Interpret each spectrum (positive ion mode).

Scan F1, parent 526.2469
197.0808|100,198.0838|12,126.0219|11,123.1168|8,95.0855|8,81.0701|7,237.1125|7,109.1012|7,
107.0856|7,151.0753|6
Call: Ion formula probably C26H40NO8S+. This scan alone may not settle the call. (p = 0.71). It comes off at 4.6 min.
Ranked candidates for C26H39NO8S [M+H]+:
  COc1c(O)c(C)c(CC=C(C)CCC=C(C)CCC=C(C)C(=O)NCCS(=O)(=O)O)c(O)c1OC (in silico): 0.10
  something else: 0.90
Peak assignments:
  237.1125: C13H17O4+
  197.0808: C10H13O4+
  151.0753: C9H11O2+
  126.0219: C2H8NO3S+
  123.1168: C9H15+
  109.1012: C8H13+
  107.0856: C8H11+
  95.0855: C7H11+
  81.0701: C6H9+

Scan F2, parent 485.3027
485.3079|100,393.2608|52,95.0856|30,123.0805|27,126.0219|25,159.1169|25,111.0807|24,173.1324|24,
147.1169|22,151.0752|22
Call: Low-mass fragments fit 173.1324 C13H17+, 159.1169 C12H15+, 147.1169 C11H15+, 95.0856 C7H11+. Formula: undetermined. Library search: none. It comes off at 4.6 min.

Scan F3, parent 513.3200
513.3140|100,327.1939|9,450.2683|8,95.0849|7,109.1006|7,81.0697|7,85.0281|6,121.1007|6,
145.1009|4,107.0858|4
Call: Low-mass fragments fit 145.1009 C11H13+, 121.1007 C9H13+, 109.1006 C8H13+, 107.0858 C8H11+, 95.0849 C7H11+, 85.0281 C4H5O2+, 81.0697 C6H9+. Formula: undetermined. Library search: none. It comes off at 4.6 min.

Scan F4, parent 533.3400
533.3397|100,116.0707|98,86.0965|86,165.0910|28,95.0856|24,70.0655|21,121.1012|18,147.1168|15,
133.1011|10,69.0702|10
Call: Low-mass fragments fit 147.1168 C11H15+, 133.1011 C10H13+, 121.1012 C9H13+, 116.0707 C5H10NO2+, 95.0856 C7H11+, 86.0965 C5H12N+, 70.0655 C4H8N+, 69.0702 C5H9+. Ranked ion formulas (unconfirmed): C30H49N2O4S+ 0.25. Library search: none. It comes off at 4.6 min.

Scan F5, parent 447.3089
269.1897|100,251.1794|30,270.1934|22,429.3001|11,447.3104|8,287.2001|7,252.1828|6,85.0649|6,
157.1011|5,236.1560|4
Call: C27H43O5+; most likely C27H42O5 as [M+H]+. No structure assigned. (p = 0.85). It comes off at 4.5 min.
Peak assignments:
  447.3104: precursor
  429.3001: C27H41O4+ (H2O lost)
  287.2001: C19H27O2+ (C8H16O3 lost)
  269.1897: C19H25O+ (C8H18O4 lost)
  157.1011: C12H13+
  85.0649: C5H9O+

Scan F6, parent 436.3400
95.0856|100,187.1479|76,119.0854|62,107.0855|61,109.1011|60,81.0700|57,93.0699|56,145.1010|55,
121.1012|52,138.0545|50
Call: Composition C26H46NO4+; not identified further. This scan alone may not settle the call. (p = 0.95). It comes off at 4.5 min.
Peak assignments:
  187.1479: C14H19+
  145.1010: C11H13+
  121.1012: C9H13+
  119.0854: C9H11+
  109.1011: C8H13+
  107.0855: C8H11+
  95.0856: C7H11+
  93.0699: C7H9+
  81.0700: C6H9+

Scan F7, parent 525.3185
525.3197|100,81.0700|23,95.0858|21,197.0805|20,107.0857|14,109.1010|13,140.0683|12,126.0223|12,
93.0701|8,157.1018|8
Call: Low-mass fragments fit 157.1018 C12H13+, 109.1010 C8H13+, 107.0857 C8H11+, 95.0858 C7H11+, 93.0701 C7H9+, 81.0700 C6H9+. Ranked ion formulas (unconfirmed): C27H45N2O8+ 0.08. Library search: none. It comes off at 4.5 min.

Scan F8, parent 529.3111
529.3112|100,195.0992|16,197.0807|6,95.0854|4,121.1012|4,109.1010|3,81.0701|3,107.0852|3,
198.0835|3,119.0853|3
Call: Low-mass fragments fit 121.1012 C9H13+, 119.0853 C9H11+, 109.1010 C8H13+, 107.0852 C8H11+, 95.0854 C7H11+, 81.0701 C6H9+. Formula: undetermined. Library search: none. It comes off at 4.6 min.

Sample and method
Species: Mus musculus
MS platform: Q Exactive
Preparation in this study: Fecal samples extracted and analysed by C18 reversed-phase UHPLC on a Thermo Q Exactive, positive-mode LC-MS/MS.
Run details: latitude and longitude as deposited: 42.06 N, 87.67 W; material: feces; strain: C57BL/6N; time: day 2 of sleep disruption; treatment: control (no sleep disruption); method: C18 RP UHPLC, Q Exactive, positive mode; medium: regular chow diet
Data set: ONR MouseStudy
Repository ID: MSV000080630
